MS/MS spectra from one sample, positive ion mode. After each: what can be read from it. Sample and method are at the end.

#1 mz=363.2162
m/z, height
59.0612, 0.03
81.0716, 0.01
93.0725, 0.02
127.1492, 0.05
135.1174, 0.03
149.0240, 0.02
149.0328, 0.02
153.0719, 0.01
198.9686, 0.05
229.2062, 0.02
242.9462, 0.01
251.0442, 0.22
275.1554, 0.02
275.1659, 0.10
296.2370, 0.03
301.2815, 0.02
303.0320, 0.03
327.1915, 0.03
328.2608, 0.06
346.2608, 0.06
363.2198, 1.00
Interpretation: By mass alone: 135.1174 C10H15+, 127.1492 C9H19+, 59.0612 C2H7N2+. No formula scored well. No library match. RT = 1.3 min

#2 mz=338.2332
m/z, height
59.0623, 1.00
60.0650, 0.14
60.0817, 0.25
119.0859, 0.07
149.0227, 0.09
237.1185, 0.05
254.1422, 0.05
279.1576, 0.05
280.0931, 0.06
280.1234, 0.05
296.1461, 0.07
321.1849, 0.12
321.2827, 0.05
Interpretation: By mass alone: 119.0859 C9H11+, 60.0817 C3H10N+. No formula scored well. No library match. RT = 1.4 min

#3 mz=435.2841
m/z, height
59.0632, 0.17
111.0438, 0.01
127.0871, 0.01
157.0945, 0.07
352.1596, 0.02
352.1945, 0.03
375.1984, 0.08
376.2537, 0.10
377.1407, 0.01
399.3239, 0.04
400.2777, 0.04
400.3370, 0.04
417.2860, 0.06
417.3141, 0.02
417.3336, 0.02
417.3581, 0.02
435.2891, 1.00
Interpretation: Tentative composition C27H40NaO3+. Another ion of the same compound would help confirm this. RT = 1.5 min

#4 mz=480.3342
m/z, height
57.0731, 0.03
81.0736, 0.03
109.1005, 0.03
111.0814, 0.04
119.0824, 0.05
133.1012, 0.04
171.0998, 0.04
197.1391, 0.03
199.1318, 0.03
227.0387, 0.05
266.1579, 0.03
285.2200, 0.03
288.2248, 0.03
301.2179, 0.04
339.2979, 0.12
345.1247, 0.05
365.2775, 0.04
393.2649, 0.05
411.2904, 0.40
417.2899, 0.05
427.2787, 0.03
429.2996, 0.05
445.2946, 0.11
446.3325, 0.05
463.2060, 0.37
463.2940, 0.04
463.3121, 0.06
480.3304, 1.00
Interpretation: Neutral losses: H2O + NH3 to 445.2946. By mass alone: 133.1012 C10H13+, 111.0814 C7H11O+. No formula scored well. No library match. RT = 1.5 min

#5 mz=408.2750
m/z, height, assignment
71.0871, 0.11, 
81.0725, 0.05, 
85.0660, 0.31, 
89.0603, 0.15, 
99.0800, 0.69, C6H11O+
113.1019, 0.07, 
130.1564, 0.05, 
133.0833, 0.21, 
149.0239, 0.89, C8H5O3+
167.0378, 0.15, 
187.1140, 0.05, 
195.1218, 0.67, C8H19O5+
251.0516, 0.22, 
275.1663, 0.14, C20H21N+•
279.1573, 0.06, C16H23O4+ loss of C7H15NO
293.1735, 0.23, C17H25O4+ loss of C6H13NO
293.1890, 0.06, C21H25O+ loss of C2H13NO4
307.1812, 0.08, 
307.2072, 0.06, C22H27O+ loss of CH11NO4
335.2766, 0.15, 
355.3040, 0.11, 
367.1767, 0.16, 
367.2033, 0.13, 
373.2886, 0.25, 
391.2483, 0.72, C23H35O5+ loss of NH3
391.2776, 0.88, 
391.3461, 0.68, 
408.2715, 1.00, C23H38NO5+ (precursor)
Interpretation: Tentative composition C23H38NO5+. RT = 1.6 min

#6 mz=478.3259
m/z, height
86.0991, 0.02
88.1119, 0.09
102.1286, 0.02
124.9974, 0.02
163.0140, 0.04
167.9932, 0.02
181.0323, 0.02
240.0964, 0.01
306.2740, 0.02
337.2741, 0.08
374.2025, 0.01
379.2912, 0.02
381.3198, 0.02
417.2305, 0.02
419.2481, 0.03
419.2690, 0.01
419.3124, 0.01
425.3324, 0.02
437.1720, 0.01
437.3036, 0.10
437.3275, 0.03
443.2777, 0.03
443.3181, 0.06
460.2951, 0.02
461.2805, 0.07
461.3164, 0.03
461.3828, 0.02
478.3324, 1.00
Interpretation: Tentative composition C24H49NO6P+. Another ion of the same compound would help confirm this. RT = 1.6 min

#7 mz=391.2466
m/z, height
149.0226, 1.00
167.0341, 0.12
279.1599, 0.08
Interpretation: Tentative formulas, best first: C23H35O5+ 0.49. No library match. RT = 1.8 min

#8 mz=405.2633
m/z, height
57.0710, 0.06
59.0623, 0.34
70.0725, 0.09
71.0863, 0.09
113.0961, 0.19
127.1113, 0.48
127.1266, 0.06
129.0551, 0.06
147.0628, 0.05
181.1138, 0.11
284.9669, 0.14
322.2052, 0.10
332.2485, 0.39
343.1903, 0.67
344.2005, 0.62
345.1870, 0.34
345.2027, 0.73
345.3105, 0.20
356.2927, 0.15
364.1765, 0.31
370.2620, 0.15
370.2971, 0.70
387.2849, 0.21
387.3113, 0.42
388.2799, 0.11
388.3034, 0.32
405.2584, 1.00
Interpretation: By mass alone: 129.0551 C6H9O3+, 71.0863 C5H11+, 57.0710 C4H9+. No formula scored well. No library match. RT = 1.8 min

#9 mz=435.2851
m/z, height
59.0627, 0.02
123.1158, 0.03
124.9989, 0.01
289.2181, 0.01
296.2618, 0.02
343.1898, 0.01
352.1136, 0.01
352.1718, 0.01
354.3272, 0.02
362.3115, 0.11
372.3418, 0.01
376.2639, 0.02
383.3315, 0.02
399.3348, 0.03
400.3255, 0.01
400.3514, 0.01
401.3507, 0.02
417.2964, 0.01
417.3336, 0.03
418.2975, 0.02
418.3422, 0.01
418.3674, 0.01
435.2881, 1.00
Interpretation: Tentative composition C27H40NaO3+. Another ion of the same compound would help confirm this. RT = 1.9 min

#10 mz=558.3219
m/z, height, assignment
417.2996, 1.00, C26H41O4+ loss of C2H8NO4P
497.2011, 0.07, 
498.2326, 0.06, 
558.3228, 0.87, C28H49NO8P+ (precursor)
Interpretation: Tentative composition C28H49NO8P+. This scan alone may not settle the call. RT = 1.9 min

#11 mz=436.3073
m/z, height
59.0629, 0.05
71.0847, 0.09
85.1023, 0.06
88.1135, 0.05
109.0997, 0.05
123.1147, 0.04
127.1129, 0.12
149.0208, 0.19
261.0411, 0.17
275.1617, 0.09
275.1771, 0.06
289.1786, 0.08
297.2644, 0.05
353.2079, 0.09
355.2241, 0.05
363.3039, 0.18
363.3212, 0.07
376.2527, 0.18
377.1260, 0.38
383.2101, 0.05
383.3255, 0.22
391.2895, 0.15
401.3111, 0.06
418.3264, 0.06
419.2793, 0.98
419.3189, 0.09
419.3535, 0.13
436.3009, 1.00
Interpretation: Neutral losses: NH3 to 419.2793. By mass alone: 85.1023 C6H13+, 71.0847 C5H11+. No formula scored well. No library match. RT = 1.9 min

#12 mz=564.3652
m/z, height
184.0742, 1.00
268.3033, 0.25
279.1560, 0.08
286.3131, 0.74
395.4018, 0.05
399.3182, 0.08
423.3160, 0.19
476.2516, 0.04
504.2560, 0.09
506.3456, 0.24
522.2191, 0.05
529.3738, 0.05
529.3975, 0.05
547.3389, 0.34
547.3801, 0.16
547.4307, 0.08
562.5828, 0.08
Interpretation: Tentative composition C28H55NO8P+. RT = 1.9 min

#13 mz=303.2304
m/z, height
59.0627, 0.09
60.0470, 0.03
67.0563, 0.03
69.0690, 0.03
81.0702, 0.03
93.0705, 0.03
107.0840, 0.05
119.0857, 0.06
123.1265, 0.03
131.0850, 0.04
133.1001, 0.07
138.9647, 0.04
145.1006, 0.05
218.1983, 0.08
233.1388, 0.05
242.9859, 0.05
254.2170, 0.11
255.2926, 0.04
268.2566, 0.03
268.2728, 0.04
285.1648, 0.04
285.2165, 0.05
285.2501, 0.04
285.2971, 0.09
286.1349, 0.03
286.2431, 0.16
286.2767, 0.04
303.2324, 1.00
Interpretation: Tentative composition C20H31O2+. This scan alone may not settle the call. RT = 1.9 min

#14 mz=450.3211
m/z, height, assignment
59.0618, 0.06, 
71.0874, 0.08, 
85.1033, 0.06, 
123.1180, 0.15, 
127.1438, 0.07, 
133.1029, 0.05, 
141.1270, 0.46, C9H17O+
149.0235, 0.14, C8H5O3+
275.1534, 0.14, C16H21NO3+•
275.1684, 0.09, 
283.2620, 0.05, C18H35O2+ loss of C8H9NO3
289.1401, 0.07, 
289.1798, 0.06, C18H25O3+ loss of C8H19NO2
351.2797, 0.05, 
355.2935, 0.06, 
369.2825, 0.04, 
377.3240, 0.05, 
391.2810, 0.06, C24H39O4+ loss of C2H5NO
397.3063, 0.18, 
415.2948, 0.05, 
415.3181, 0.11, 
415.3363, 0.08, 
433.2940, 1.00, C26H41O5+ loss of NH3
433.3398, 0.04, 
450.3233, 1.00, C26H44NO5+ (precursor)
Interpretation: Tentative composition C26H44NO5+. RT = 2.2 min

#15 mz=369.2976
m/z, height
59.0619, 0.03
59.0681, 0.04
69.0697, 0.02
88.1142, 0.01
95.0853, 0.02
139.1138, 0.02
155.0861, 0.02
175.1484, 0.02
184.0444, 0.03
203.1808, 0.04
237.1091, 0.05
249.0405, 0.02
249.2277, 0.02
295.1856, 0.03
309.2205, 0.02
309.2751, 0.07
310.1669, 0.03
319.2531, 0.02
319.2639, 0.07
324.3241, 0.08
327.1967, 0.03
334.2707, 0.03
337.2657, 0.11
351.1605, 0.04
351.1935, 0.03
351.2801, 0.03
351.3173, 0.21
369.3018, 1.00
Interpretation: Neutral losses: C2H4O2 to 309.2751. By mass alone: 155.0861 C12H11+, 95.0853 C7H11+, 69.0697 C5H9+. No formula scored well. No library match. RT = 2.2 min

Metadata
Source: Mus musculus
Genotype: wild type
Treatment: BSA (control)
Method: QTOF positive mode
Material: macrophages
Dataset: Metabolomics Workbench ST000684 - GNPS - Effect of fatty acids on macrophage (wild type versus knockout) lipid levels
